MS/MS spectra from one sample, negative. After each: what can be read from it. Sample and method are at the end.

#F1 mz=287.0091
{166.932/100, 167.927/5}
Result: Likely inorganic or metal-containing ion. Energy setting: 35.

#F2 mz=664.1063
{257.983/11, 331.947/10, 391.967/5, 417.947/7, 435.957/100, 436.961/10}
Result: Likely inorganic or metal-containing ion. Energy setting: 35.

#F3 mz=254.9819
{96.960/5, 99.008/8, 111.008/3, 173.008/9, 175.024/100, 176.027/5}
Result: Ion C6H7O9S-, likely [M-H]- of C6H8O9S; structure open. Energy setting: 35.

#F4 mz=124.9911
{96.020/3, 96.960/100 [HO4S- (loss of C2H4)]}
Result: Tentatively Isethionic acid, O=S(=O)(O)CCO (C2H6O4S, [M-H]-). Energy setting: 35.
Candidates for C2H6O4S [M-H]-, with the chance of each: Isethionic acid, O=S(=O)(O)CCO, p=64%; Ethyl sulfate, CCOS(=O)(=O)O, p=12%; something else, p=24%

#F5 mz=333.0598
{152.995/22 [C3H6O5P-], 171.006/100 [C3H8O6P-], 173.966/14, 183.999/4, 213.016/3, 241.012/5 [C6H10O8P- (loss of C3H8O3)], 245.987/8, 270.960/15, 273.038/10 [C7H14O9P- (loss of C2H4O2)], 314.949/4, 315.009/3, 315.048/15 [C9H16O10P- (loss of H2O)]}
Result: Tentatively Glycerylphosphoinositol, O=P(O)(OCC(O)CO)OC1C(O)C(O)C(O)C(O)C1O (C9H19O11P, [M-H]-). Energy setting: 35.
Candidates for C9H19O11P [M-H]-, with the chance of each: Glycerylphosphoinositol, O=P(O)(OCC(O)CO)OC1C(O)C(O)C(O)C(O)C1O, p=58%; O=P(O)(OCC(O)CO)OC1OC(CO)C(O)C(O)C1O, p=8%; something else, p=34%

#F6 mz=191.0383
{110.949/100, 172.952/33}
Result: Likely inorganic or metal-containing ion. Energy setting: 35.

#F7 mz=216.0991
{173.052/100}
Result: The ion is C8H14N3O4-. A better scan would help confirm this. Some main peaks are unassigned, so the spectrum may be mixed. Energy setting: 35.

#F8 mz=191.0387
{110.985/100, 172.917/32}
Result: Likely inorganic or metal-containing ion. Energy setting: 35.

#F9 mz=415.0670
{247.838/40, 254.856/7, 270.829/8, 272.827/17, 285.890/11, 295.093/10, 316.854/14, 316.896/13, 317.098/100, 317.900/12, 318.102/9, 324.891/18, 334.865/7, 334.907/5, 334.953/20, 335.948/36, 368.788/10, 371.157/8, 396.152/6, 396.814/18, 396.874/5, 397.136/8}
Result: Likely inorganic or metal-containing ion. Energy setting: 35.

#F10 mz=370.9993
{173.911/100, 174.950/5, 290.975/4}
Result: Likely inorganic or metal-containing ion. Energy setting: 35.

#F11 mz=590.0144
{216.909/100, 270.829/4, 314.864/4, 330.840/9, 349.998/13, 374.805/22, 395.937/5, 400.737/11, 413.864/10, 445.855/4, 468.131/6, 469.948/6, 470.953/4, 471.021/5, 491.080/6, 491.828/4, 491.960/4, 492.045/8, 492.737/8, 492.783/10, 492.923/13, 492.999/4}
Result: Likely inorganic or metal-containing ion. Energy setting: 35.

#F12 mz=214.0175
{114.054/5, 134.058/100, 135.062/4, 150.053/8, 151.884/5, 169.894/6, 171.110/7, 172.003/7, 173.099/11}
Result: The ion is C8H8NO4S-. A better scan would help confirm this. Some main peaks are unassigned, so the spectrum may be mixed. Energy setting: 35.

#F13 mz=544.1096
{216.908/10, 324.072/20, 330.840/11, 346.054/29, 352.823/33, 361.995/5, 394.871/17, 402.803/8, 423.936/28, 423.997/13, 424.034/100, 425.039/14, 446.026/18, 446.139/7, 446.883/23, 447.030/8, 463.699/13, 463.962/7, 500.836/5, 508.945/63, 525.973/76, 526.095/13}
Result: Likely inorganic or metal-containing ion. Energy setting: 35.

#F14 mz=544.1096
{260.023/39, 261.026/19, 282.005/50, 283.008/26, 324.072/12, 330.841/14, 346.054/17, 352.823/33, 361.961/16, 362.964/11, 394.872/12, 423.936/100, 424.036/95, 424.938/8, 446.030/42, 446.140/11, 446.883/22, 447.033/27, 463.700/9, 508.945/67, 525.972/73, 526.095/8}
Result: Likely inorganic or metal-containing ion. Energy setting: 35.

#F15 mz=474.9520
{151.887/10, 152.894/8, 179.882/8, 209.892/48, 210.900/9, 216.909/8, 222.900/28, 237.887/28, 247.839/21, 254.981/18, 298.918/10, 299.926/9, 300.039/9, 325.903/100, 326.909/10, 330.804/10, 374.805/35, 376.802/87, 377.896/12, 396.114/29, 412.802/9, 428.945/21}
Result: Likely inorganic or metal-containing ion. Energy setting: 35.
